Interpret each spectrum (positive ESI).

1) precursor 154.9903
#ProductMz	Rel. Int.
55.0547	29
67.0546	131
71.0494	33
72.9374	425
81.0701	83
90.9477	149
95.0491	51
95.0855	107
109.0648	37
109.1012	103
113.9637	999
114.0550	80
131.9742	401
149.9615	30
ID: Likely inorganic or metal-containing ion. Eluted at 0.2 min.

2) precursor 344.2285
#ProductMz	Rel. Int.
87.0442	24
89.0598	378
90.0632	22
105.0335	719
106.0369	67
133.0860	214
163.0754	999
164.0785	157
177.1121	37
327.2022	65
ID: [M+NH4]+ of C14H30O8, probably heptaethylene glycol, OCCOCCOCCOCCOCCOCCOCCO. Eluted at 0.2 min.
Peaks: m/z 89.0598 C4H9O2+ (piece *CCOCCO); m/z 105.0335 C7H5O+; m/z 133.0860 C6H13O3+ (piece *CCOCCOCCO); m/z 163.0754 C10H11O2+ loss of C4H23NO6; m/z 327.2022 C14H31O8+ loss of NH3
Chance of each structure for C14H30O8 [M+NH4]+: heptaethylene glycol, OCCOCCOCCOCCOCCOCCOCCO (89%); other (11%)

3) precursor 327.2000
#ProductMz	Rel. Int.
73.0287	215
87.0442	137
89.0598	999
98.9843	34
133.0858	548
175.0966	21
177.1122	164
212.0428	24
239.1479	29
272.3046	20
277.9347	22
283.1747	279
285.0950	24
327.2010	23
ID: [M+H]+ of C14H30O8; best candidate, uncertain: heptaethylene glycol, OCCOCCOCCOCCOCCOCCOCCO. Likely class: Organooxygen compounds. Eluted at 0.2 min.
Peaks: m/z 73.0287 C3H5O2+; m/z 87.0442 C4H7O2+; m/z 89.0598 C4H9O2+; m/z 133.0858 C6H13O3+ loss of C8H18O5; m/z 177.1122 C8H17O4+ loss of C6H14O4; m/z 283.1747 C12H27O7+ loss of C2H4O; m/z 327.2010 C14H31O8+ precursor
Chance of each structure for C14H30O8 [M+H]+: heptaethylene glycol, OCCOCCOCCOCCOCCOCCOCCO (59%); other (41%)

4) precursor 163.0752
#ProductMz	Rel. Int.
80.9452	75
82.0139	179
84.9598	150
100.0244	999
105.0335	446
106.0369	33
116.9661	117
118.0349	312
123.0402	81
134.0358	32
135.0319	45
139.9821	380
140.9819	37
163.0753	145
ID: Best ion formula, uncertain: C10H11O2+. May be an in-source fragment. Much of the strong signal is not assigned to this ion. Eluted at 0.2 min.

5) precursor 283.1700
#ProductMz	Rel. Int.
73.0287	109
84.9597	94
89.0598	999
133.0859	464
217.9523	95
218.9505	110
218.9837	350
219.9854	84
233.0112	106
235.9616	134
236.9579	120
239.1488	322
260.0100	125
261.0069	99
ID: Low-mass fragments fit 89.0598 C4H9O2+, 73.0287 C3H5O2+. Eluted at 0.2 min.

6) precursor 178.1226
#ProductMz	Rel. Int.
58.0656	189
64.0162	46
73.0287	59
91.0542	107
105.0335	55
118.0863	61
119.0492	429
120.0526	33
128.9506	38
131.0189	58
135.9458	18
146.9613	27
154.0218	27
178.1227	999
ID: [M]+ of C11H16NO, probably trimethyl(phenacyl)azanium, C[N+](C)(C)CC(=O)c1ccccc1. Eluted at 0.2 min.
Peaks: m/z 58.0656 C3H8N+ dimethyliminium; m/z 91.0542 C7H7+ loss of C4H9NO; m/z 105.0335 C7H5O+ benzoyl; m/z 119.0492 C8H7O+ (piece *CC(=O)c1ccccc1); m/z 178.1227 C11H16NO+ precursor
Chance of each structure for C11H16NO [M]+: trimethyl(phenacyl)azanium, C[N+](C)(C)CC(=O)c1ccccc1 (72%); other (28%)

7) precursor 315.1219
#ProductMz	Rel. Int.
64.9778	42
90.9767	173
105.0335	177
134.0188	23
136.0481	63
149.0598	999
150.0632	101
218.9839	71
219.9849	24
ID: [M+H]+ of C18H18O5, probably Diethylene glycol dibenzoate, O=C(OCCOCCOC(=O)c1ccccc1)c1ccccc1. A better scan would help confirm this. Eluted at 0.2 min.
Peaks: m/z 105.0335 C7H5O+ benzoyl; m/z 149.0598 C9H9O2+ (piece *CCOC(=O)c1ccccc1)
Chance of each structure for C18H18O5 [M+H]+: Diethylene glycol dibenzoate, O=C(OCCOCCOC(=O)c1ccccc1)c1ccccc1 (72%); other (28%)

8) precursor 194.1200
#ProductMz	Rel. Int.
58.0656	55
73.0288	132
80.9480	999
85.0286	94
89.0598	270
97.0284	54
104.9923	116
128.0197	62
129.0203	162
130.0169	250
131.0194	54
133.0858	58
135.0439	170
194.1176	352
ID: The ion is C11H16NO2+. Much of the strong signal is not assigned to this ion. Eluted at 0.3 min.

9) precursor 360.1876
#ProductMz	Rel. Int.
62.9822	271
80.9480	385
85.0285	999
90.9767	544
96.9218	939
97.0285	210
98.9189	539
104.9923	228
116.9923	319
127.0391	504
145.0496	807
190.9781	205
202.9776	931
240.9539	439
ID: Best ion formula, uncertain: C13H30NO10+. A better scan would help confirm this. Much of the strong signal is not assigned to this ion. Eluted at 0.3 min.

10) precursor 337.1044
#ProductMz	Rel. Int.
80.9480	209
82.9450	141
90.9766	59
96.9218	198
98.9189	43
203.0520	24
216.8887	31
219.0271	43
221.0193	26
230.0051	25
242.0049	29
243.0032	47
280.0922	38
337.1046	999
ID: Best ion formula, uncertain: C18H18NaO5+. Another ion of the same compound would help confirm this. Eluted at 0.3 min.

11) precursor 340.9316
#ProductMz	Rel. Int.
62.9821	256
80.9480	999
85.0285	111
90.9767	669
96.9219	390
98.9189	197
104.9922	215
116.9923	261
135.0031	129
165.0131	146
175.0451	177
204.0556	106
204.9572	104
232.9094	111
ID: Likely inorganic or metal-containing ion. A better scan would help confirm this. Eluted at 0.3 min.

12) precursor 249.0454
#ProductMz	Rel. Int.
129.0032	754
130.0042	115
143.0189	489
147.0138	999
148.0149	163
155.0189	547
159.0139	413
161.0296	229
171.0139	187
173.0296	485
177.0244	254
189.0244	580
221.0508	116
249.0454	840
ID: Losses from the precursor: CO to 221.0508, C2H4O2 to 189.0244. Eluted at 0.3 min.

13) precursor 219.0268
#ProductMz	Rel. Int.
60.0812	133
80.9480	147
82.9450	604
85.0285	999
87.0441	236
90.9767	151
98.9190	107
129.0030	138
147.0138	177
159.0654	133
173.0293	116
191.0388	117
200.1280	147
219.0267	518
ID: Best ion formula, uncertain: C6H12KO6+. A better scan would help confirm this. Eluted at 0.3 min.

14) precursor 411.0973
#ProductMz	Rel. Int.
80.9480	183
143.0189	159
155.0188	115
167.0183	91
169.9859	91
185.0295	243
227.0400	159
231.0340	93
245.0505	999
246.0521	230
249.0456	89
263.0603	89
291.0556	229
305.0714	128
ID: Formula candidates: C16H19N4O7S+ (score 0.21, explains 87%). Eluted at 0.3 min.

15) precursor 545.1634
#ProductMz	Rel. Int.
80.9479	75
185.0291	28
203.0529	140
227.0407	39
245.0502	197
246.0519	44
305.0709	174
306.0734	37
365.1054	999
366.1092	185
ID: Formula candidates: C25H30NaO12+ (score 0.23, explains 83%). Eluted at 0.3 min.

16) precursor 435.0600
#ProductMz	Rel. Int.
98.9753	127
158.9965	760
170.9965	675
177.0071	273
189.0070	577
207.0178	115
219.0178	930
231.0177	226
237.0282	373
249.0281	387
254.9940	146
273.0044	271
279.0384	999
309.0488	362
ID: Likely metal adduct ion. Eluted at 0.3 min.

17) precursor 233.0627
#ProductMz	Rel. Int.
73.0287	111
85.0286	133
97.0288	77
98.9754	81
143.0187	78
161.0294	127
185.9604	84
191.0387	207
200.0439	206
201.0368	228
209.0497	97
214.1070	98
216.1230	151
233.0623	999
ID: Losses from the precursor: CH4O to 201.0368. Low-mass fragments fit 97.0288 C5H5O2+, 73.0287 C3H5O2+. Eluted at 0.3 min.

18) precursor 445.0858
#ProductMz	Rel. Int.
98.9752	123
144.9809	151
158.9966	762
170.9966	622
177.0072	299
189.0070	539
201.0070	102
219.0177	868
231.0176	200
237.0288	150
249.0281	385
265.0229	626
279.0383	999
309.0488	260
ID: Losses from the precursor: C6H12O6 to 265.0229. Formula candidates: C11H27O14P2+ (score 0.09, explains 98%). Eluted at 0.3 min.

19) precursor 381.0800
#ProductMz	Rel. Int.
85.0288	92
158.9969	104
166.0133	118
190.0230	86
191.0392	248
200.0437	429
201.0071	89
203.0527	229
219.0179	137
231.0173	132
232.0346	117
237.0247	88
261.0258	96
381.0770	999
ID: Best ion formula, uncertain: C12H22KO11+. A better scan would help confirm this. Eluted at 0.3 min.

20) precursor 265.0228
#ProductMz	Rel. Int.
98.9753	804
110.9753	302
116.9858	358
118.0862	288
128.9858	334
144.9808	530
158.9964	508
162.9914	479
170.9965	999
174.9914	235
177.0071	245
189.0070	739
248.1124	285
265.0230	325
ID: Likely calcium adduct ion: CaC7H13O8+. Eluted at 0.3 min.

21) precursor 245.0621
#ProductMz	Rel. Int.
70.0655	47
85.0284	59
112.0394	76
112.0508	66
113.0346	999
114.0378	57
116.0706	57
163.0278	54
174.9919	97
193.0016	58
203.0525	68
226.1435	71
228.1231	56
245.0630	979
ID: Best ion formula, uncertain: C8H14NaO7+. A better scan would help confirm this. Eluted at 0.4 min.

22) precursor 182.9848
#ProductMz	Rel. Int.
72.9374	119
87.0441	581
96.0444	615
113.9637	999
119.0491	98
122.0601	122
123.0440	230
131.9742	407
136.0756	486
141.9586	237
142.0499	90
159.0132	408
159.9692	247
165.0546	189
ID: Likely iron adduct ion: FeC5H7N2O2+. A better scan would help confirm this. Eluted at 0.4 min.

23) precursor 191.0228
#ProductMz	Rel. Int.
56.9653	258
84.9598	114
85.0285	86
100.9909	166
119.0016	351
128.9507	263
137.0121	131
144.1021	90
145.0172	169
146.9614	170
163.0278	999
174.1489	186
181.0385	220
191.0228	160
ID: Likely calcium adduct ion: CaC5H11O5+. Eluted at 0.4 min.

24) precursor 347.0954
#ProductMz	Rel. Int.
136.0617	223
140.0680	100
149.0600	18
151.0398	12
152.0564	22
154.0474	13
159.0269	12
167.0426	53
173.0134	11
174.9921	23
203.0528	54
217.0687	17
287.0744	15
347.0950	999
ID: Best ion formula, uncertain: C12H20NaO10+. A better scan would help confirm this. Eluted at 0.4 min.

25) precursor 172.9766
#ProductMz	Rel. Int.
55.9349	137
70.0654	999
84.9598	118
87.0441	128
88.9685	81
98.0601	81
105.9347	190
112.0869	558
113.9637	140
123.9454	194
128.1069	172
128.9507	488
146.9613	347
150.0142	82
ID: Likely iron adduct ion: FeC4H7NO3+. Eluted at 0.4 min.

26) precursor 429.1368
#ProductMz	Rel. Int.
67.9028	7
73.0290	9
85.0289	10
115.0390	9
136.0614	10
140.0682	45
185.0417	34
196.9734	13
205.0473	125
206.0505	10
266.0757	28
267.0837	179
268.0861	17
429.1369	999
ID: [M+Na]+ of C17H26O11; a weak lead is COc1cc(C(O)C(O)CO)cc(OC)c1OC1OC(CO)C(O)C(O)C1O or something close to it. Eluted at 0.4 min.
Peaks: m/z 73.0290 C3H5O2+; m/z 85.0289 C4H5O2+; m/z 115.0390 C5H7O3+; m/z 185.0417 C6H10NaO5+; m/z 205.0473 C9H10NaO4+; m/z 266.0757 C11H15NaO6+•; m/z 267.0837 C11H16NaO6+ loss of C6H10O5; m/z 429.1369 C17H26NaO11+ precursor
Chance of each structure for C17H26O11 [M+Na]+: COc1cc(C(O)C(O)CO)cc(OC)c1OC1OC(CO)C(O)C(O)C1O (68%); other (32%)

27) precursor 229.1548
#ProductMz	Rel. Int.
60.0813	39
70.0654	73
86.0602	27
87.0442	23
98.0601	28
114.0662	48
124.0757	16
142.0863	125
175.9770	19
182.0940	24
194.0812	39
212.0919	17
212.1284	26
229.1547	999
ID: [M]+ of C11H21N2O3, probably Tmap, CC(C(=O)N1CCCC1C(=O)[O-])[N+](C)(C)C. Eluted at 0.4 min.
Peaks: m/z 60.0813 C3H10N+ protonated trimethylamine; m/z 70.0654 C4H8N+ pyrrolinium (proline/pyrrolidine immonium); m/z 86.0602 C4H8NO+ loss of C7H13NO2; m/z 87.0442 C4H7O2+ loss of C7H14N2O; m/z 98.0601 C5H8NO+ loss of C6H13NO2; m/z 124.0757 C7H10NO+ loss of C4H11NO2; m/z 142.0863 C7H12NO2+ loss of C4H9NO; m/z 182.0940 C10H14O3+•; m/z 212.1284 C11H18NO3+ loss of NH3; m/z 229.1547 C11H21N2O3+ precursor
Chance of each structure for C11H20N2O3 [M]+: Tmap, CC(C(=O)N1CCCC1C(=O)[O-])[N+](C)(C)C (75%); other (25%)

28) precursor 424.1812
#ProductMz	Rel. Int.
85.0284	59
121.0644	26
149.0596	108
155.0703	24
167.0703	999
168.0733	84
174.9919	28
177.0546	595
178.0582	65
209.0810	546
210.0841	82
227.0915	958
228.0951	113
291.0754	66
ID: [M+NH4]+ of C17H26O11; a weak lead is COc1cc(C(O)C(CO)OC2OC(CO)C(O)C(O)C2O)cc(OC)c1O or something close to it. Eluted at 0.4 min.
Peaks: m/z 85.0284 C4H5O2+; m/z 149.0596 C9H9O2+; m/z 167.0703 C9H11O3+; m/z 177.0546 C10H9O3+; m/z 209.0810 C11H13O4+; m/z 227.0915 C11H15O5+ loss of C6H15NO6
Chance of each structure for C17H26O11 [M+NH4]+: COc1cc(C(O)C(O)CO)cc(OC)c1OC1OC(CO)C(O)C(O)C1O (15%); COc1cc(C(O)C(CO)OC2OC(CO)C(O)C(O)C2O)cc(OC)c1O (13%); COc1cc(C(OC2OC(CO)C(O)C(O)C2O)C(O)CO)cc(OC)c1O (12%); COc1cc(C(O)C(O)COC2OC(CO)C(O)C(O)C2O)cc(OC)c1O (3%); other (57%)

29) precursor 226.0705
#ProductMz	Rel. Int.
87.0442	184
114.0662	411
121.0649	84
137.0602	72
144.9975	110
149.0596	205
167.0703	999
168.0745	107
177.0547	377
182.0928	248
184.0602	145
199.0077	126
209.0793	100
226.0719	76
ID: Likely formula C10H11NO5 ([M+H]+, ion C10H12NO5+). A better scan would help confirm this. Eluted at 0.4 min.
Peaks: m/z 87.0442 C4H7O2+ loss of C6H5NO3; m/z 121.0649 C8H9O+ loss of C2H3NO4; m/z 137.0602 C8H9O2+ loss of C2H3NO3; m/z 149.0596 C9H9O2+ loss of CH3NO3; m/z 167.0703 C9H11O3+ loss of CHNO2; m/z 184.0602 C8H10NO4+ loss of C2H2O; m/z 226.0719 C10H12NO5+ precursor

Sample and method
Sample origin: Homo sapiens
MS platform: Q Exactive
Method: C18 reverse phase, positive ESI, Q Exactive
Material: oral cavity swab
Extract: ethanol-water (9:1)
Time: day 3
